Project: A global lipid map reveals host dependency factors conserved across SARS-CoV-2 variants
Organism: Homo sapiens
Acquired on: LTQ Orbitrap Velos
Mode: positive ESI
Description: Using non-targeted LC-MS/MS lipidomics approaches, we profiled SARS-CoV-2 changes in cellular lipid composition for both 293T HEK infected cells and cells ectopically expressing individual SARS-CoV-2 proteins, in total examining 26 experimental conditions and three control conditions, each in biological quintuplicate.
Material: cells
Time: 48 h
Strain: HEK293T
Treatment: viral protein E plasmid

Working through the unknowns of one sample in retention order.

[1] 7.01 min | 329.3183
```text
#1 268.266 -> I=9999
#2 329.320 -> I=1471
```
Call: Composition C19H41N2O2+; not identified further. A better scan would help confirm this.
Possible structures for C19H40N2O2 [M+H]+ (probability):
  N,N-dimethyl-3-(tetradecanoylamino)propan-1-amine oxide, CCCCCCCCCCCCCC(=O)NCCC[N+](C)(C)[O-] 0.30
  N-[2-(2-hydroxyethylamino)ethyl]pentadecanamide, CCCCCCCCCCCCCCC(=O)NCCNCCO 0.03
  none of these 0.67
Annotated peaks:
  329.320: C19H41N2O2+ precursor
  268.266: C17H34NO+ (C2H7NO lost)

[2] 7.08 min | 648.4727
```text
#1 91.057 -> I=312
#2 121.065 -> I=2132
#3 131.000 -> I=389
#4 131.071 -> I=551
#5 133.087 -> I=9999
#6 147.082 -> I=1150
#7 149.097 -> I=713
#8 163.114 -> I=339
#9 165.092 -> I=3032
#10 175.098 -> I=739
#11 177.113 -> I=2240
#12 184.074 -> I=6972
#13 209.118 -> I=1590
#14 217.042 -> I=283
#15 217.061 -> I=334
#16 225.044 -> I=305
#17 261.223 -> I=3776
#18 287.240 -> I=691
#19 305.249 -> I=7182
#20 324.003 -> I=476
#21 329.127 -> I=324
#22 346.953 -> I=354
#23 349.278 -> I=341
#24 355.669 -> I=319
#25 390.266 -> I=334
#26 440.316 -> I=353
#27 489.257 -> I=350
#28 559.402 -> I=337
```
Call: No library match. No confident formula. By mass alone: 165.092 C10H13O2+, 149.097 C10H13O+, 133.087 C6H13O3+, 131.071 C6H11O3+, 121.065 C8H9O+.

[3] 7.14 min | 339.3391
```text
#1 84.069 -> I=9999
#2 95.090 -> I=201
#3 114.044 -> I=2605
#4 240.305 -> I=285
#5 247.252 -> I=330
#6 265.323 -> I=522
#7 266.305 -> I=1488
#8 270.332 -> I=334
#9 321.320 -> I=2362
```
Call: Ion formula probably C21H43N2O+. A better scan would help confirm this.
